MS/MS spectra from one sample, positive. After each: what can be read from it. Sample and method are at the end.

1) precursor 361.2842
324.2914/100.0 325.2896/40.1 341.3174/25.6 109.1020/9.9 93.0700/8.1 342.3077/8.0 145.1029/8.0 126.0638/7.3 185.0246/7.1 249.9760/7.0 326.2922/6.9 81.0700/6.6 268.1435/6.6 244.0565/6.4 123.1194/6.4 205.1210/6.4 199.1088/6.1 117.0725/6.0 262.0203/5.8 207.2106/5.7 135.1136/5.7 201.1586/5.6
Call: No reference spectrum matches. Formula: undetermined. Low-mass fragments fit 109.1020 C8H13+, 93.0700 C7H9+, 81.0700 C6H9+. RT 293 s.

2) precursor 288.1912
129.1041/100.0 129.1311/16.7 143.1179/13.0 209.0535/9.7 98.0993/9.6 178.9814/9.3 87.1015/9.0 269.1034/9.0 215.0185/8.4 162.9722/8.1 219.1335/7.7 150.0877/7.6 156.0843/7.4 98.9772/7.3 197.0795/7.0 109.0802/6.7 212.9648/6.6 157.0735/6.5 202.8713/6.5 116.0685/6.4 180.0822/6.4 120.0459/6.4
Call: Tentative composition C13H26N3O4+. Some main peaks are unassigned, so the spectrum may be mixed. RT 129 s.

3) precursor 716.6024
536.5396/100.0(C35H70NO2+ (loss of C6H12O6)) 537.5402/36.2 242.2481/32.8(C15H32NO+) 312.3306/28.9 554.5508/25.8(C35H72NO3+ (loss of C6H10O5)) 233.1535/22.7(C15H21O2+) 518.5280/11.3(C35H68NO+ (loss of C6H14O7)) 330.3374/10.5(C20H44NO2+) 175.0344/10.3 555.5497/10.0(C39H71O+ (loss of C2H11NO7)) 243.2517/9.6 132.9880/8.1 578.5129/7.0 556.5477/6.9(C38H70NO+ (loss of C3H12O7)) 284.8286/6.8 493.3388/6.2 313.3270/5.5 576.4890/5.4 447.9798/4.8 538.5476/4.7 143.0502/4.6(C10H7O+) 229.0908/4.6
Call: Ion C41H82NO8+, likely [M+H]+ of C41H81NO8; structure open. Likely class: Sphingolipids. RT 607 s.

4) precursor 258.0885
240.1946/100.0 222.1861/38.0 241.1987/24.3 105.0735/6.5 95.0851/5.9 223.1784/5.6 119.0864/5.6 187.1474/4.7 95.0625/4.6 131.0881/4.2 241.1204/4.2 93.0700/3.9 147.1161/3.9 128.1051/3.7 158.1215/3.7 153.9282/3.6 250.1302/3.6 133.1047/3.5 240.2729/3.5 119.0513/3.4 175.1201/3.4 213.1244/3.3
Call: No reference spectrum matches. Formula: undetermined. Low-mass fragments fit 119.0864 C9H11+, 95.0851 C7H11+. RT 173 s.

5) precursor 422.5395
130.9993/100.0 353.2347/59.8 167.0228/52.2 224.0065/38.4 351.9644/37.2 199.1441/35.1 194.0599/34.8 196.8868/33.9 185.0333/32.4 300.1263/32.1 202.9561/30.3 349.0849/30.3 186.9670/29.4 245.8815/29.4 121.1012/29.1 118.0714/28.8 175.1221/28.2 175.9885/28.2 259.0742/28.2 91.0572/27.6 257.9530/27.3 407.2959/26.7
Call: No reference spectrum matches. Formula: undetermined. Low-mass fragments fit 121.1012 C9H13+. RT 320 s.

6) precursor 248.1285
160.1130/100.0(C11H14N+ (loss of C3H4O3)) 184.1102/37.2 202.1213/29.2 103.0545/25.3(C8H7+ (loss of C6H11NO3)) 110.0616/24.9 128.0641/23.7 161.1154/19.4 143.0860/17.7(C11H11+ (loss of C3H7NO3)) 120.0813/14.8(C8H10N+ (loss of C6H8O3)) 107.0480/14.0 203.1243/12.4 144.0790/12.3 185.1136/10.2 91.0589/9.2 142.0460/8.0 206.1218/7.5 131.0484/7.2(C9H7O+ (loss of C5H11NO2)) 111.0654/6.7 248.1282/6.0(C14H18NO3+ precursor) 96.0461/4.9 96.0829/4.5 145.0863/4.2(C7H13O3+ (loss of C7H5N))
Call: Ion C14H18NO3+, likely [M+H]+ of C14H17NO3; structure open. Likely class: Carboxylic acids and derivatives. A better scan would help confirm this. RT 253 s.
Candidates for C14H17NO3 [M+H]+, with the chance of each: 2-(4-oxopent-2-en-2-ylamino)-3-phenylpropanoic acid, CC(=O)C=C(C)NC(Cc1ccccc1)C(=O)O: 39%; none of these: 61%

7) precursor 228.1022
180.0821/100.0(C13H10N+ (loss of CH4O2)) 165.0705/57.4(C13H9+ (loss of CH5NO2)) 182.0972/49.7(C13H12N+ (loss of CH2O2)) 167.0725/37.4(C12H9N+•) 181.0874/22.3 103.0527/21.1 115.0559/20.9 168.0780/14.7 155.0853/10.7(C12H11+ (loss of C2H3NO2)) 156.0878/10.6 104.0594/10.2 166.0692/9.9 107.0473/9.3 121.0661/8.5 153.0705/8.1(C12H9+ (loss of C2H5NO2)) 141.0702/7.7(C11H9+ (loss of C3H5NO2)) 133.0679/7.5 142.0820/7.5 226.1298/7.5 139.0570/7.4 95.0883/7.3 168.1066/7.2
Call: Tentative composition C14H14NO2+. This spectrum alone may not be enough to confirm it. RT 249 s.

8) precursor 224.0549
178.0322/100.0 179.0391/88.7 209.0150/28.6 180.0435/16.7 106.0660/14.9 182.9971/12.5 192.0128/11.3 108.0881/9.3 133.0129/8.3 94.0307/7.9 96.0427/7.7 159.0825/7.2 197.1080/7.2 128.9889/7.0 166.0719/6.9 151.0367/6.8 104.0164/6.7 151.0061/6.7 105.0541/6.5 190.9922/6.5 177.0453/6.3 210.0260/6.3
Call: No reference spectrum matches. Formula: undetermined. Low-mass fragments fit 106.0660 C7H8N+. RT 199 s.

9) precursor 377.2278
200.1286/100.0(C10H18NO3+ (loss of C7H15NO4)) 323.1957/28.0(C17H27N2O4+ (loss of 3 H2O)) 182.1172/24.4(C10H16NO2+ (loss of C7H17NO5)) 164.1055/18.0 210.1141/12.2 114.0556/10.8(C5H8NO2+) 184.0966/9.6(C9H14NO3+ (loss of C8H19NO4)) 218.1344/9.2 201.1311/8.4 166.1211/8.0 188.0728/8.0 161.1024/6.9 143.9897/6.7 176.0828/6.6 295.6886/6.6 308.2101/6.3 312.1087/6.3 153.0653/6.1(C7H9N2O2+) 131.0171/6.0 273.1302/6.0 282.0770/5.8 307.0994/5.7
Call: Ion C17H33N2O7+, likely [M+H]+ of C17H32N2O7; structure open. A better scan would help confirm this. RT 201 s.

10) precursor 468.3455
184.0738/100.0(C5H15NO4P+) 104.1074/54.6(C5H14NO+) 466.3329/45.8 468.3395/30.3 149.0965/27.1(C10H13O+) 150.1008/16.1 124.9966/15.2 86.0953/13.6 423.3002/12.1 157.1032/10.8 187.1425/9.6 189.1987/9.4 189.1330/9.3 135.1193/8.4 425.2956/8.2 109.1005/8.0(C8H13+) 191.1053/8.0 167.0385/7.9 185.1302/7.7 241.1067/7.3 407.3046/7.3 210.0558/7.2
Call: Probably LPC O-15:0, C23H50NO6P, as [M+H]+. RT 385 s.

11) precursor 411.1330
204.0452/100.0 411.1339/79.7(C17H23N4O6S+ precursor) 108.0450/44.0(C6H6NO+) 186.0328/35.0(C6H8N3O2S+) 156.0125/32.1(C6H6NO2S+) 124.0895/24.3 124.0405/22.7(C6H6NO2+) 288.0549/22.6(C11H14NO6S+ (loss of C6H9N3)) 240.0865/17.0(C11H14NO5+ (loss of C6H9N3OS)) 208.0968/14.9(C11H14NO3+) 289.0564/13.4(C12H9N4O5+ (loss of C5H14OS)) 153.0427/11.4(C7H7NO3+•) 279.0885/11.2(C15H11N4O2+ (loss of C2H12O4S)) 215.1295/9.4(C12H15N4+ (loss of C5H8O6S)) 239.1296/9.1(C14H15N4+ (loss of C3H8O6S)) 224.0924/8.6(C11H14NO4+ (loss of C6H9N3O2S)) 206.0461/7.8(C10H8NO4+) 226.1072/7.3(C11H16NO4+ (loss of C6H7N3O2S)) 206.0819/6.9(C11H12NO3+) 133.0491/6.3(C5H9O4+) 158.0121/5.9(C2H8NO5S+) 122.0639/5.8(C4H12NOS+)
Call: Ion C17H23N4O6S+, likely [M+H]+ of C17H22N4O6S; structure open. RT 94 s.
Candidates for C17H22N4O6S [M+H]+, with the chance of each: Cc1cc(C)nc(NS(=O)(=O)c2ccc(NC3OCC(O)C(O)C3O)cc2)n1 (in silico): 16%; Cc1cc(C)nc(NS(=O)(=O)c2ccc(NC3OC(CO)C(O)C3O)cc2)n1 (in silico): 4%; none of these: 80%

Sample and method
Sample origin: Mus musculus
Instrument: impact
Study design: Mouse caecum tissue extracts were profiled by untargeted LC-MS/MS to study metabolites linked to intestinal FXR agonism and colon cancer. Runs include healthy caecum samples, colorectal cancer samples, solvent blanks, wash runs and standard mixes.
Extract: methanol-water (1:1)
Method: C18 RP-UHPLC, Bruker Maxis Impact, positive ESI
Material: caecum tissue
Health: healthy
Project: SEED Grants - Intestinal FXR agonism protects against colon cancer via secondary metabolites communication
Tags: SEED Grants, Mouse, GNPS, Metabolomics
Repository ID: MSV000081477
